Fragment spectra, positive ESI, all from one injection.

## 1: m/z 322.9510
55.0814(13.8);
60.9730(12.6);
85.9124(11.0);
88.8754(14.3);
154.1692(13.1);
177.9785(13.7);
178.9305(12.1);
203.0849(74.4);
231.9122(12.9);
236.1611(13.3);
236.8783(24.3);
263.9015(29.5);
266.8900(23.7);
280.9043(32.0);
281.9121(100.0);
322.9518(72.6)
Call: Likely inorganic or metal-containing ion. (p = 0.80). RT 50 s. Collision energy 21.

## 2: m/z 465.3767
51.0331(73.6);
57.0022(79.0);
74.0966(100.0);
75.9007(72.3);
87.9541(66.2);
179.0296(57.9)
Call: Tentative composition C28H50NO4+. What was isolated is the M+1 isotope of that ion. RT 50 s. Collision energy 21.

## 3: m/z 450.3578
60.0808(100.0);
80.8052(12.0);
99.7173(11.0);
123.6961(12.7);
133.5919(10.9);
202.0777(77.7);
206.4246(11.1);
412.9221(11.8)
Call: Tentative composition C27H48NO4+. RT 46 s. Collision energy 21.

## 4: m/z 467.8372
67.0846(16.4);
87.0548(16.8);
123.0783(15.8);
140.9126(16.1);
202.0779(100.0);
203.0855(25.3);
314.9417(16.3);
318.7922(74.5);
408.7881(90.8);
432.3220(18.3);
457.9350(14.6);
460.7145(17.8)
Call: Likely inorganic or metal-containing ion. (p = 0.80). RT 45 s. Collision energy 21.

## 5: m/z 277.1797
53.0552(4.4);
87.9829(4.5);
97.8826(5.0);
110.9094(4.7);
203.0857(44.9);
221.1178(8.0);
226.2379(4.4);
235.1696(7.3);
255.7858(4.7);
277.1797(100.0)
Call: The ion is C17H25O3+. This scan alone may not settle the call. RT 48 s. Collision energy 21.

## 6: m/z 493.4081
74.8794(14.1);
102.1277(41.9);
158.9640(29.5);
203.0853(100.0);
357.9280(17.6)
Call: Tentative composition C30H54NO4+. What was isolated is the M+1 isotope of that ion. RT 38 s. Collision energy 21.

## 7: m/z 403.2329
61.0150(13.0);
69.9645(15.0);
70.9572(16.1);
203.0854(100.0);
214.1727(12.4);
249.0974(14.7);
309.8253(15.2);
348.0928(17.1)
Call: Candidate ion formulas, none certain: C20H35O8+ 0.16. RT 35 s. Collision energy 21.

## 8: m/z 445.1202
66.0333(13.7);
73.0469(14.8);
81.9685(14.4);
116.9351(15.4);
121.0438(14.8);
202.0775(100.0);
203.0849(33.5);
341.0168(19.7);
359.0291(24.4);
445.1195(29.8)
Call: Likely siloxane background ion. (p = 0.95). RT 58 s. Collision energy 21.

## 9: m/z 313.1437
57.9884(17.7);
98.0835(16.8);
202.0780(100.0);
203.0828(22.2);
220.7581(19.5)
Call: Tentative composition C19H21O4+. This scan alone may not settle the call. (p = 0.83). RT 58 s. Collision energy 21.
Peak formulas, by exact mass: 202.0780: C16H10+•

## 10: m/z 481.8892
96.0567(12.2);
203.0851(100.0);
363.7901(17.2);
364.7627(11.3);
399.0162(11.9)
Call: Likely inorganic or metal-containing ion. This scan alone may not settle the call. (p = 0.78). RT 48 s. Collision energy 21.

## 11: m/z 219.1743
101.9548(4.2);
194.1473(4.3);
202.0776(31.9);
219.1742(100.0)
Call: Tentative composition C15H23O+. This scan alone may not settle the call. RT 57 s. Collision energy 21.

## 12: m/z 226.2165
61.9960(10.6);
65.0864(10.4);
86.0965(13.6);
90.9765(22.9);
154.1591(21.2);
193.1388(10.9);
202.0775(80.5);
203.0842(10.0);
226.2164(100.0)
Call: Tentative composition C14H28NO+. This scan alone may not settle the call. RT 44 s. Collision energy 21.

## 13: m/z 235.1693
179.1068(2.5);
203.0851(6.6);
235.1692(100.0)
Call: Tentative composition C15H23O2+. This scan alone may not settle the call. RT 55 s. Collision energy 21.

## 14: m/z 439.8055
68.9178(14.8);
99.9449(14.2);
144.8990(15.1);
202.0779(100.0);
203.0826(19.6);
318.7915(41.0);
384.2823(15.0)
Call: Likely inorganic or metal-containing ion. This scan alone may not settle the call. (p = 0.78). RT 46 s. Collision energy 21.

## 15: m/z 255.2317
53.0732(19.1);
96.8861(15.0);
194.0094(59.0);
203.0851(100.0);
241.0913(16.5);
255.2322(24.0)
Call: Tentative composition C16H31O2+. Much of the strong signal is not assigned to this ion. RT 53 s. Collision energy 21.

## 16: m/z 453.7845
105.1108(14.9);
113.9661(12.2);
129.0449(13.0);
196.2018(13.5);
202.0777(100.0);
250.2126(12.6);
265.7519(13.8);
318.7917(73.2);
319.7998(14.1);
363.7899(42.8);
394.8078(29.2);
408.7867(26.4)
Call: Likely inorganic or metal-containing ion. (p = 0.80). RT 46 s. Collision energy 21.

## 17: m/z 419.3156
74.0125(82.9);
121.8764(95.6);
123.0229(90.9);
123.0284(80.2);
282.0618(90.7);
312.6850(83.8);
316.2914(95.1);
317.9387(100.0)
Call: Tentative composition C26H43O4+. This scan alone may not settle the call. Much of the strong signal is not assigned to this ion. RT 41 s. Collision energy 21.

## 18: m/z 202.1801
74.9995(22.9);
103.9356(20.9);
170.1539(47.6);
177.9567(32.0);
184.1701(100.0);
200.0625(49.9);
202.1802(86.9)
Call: Ion C11H24NO2+, likely [M+H]+ of C11H23NO2; structure open. This scan alone may not settle the call. (p = 0.83). RT 53 s. Collision energy 21.
Peak formulas, by exact mass: 170.1539: C10H20NO+ (CH4O lost) | 184.1701: C11H22NO+ (H2O lost) | 202.1802: precursor
Ranked candidates for C11H23NO2 [M+H]+: 11-aminoundecanoicacid, NCCCCCCCCCCC(=O)O 0.26 | something else 0.74

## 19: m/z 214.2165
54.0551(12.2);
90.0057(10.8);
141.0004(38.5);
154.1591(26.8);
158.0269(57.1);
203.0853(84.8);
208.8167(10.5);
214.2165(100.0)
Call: Tentative composition C13H28NO+. The call may need more than this one scan. The spectrum may be mixed. RT 47 s. Collision energy 21.

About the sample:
Organism or sample type: Homo sapiens; human cytomegalovirus
MS platform: Thermo Orbitrap Exploris 240
Study design: Human foreskin fibroblasts infected with HCMV were treated with the viral DNA synthesis inhibitor phosphonoacetic acid or water vehicle. The study tests whether late viral gene expression is required for the increase in phosphatidylcholine lipids seen in infection.
Material: cultured primary fibroblast cells
Method: positive mode, reversed phase C18
Treatment: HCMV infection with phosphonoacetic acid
Time: 72 hours post infection
Dose: 100 ug/mL
Strain: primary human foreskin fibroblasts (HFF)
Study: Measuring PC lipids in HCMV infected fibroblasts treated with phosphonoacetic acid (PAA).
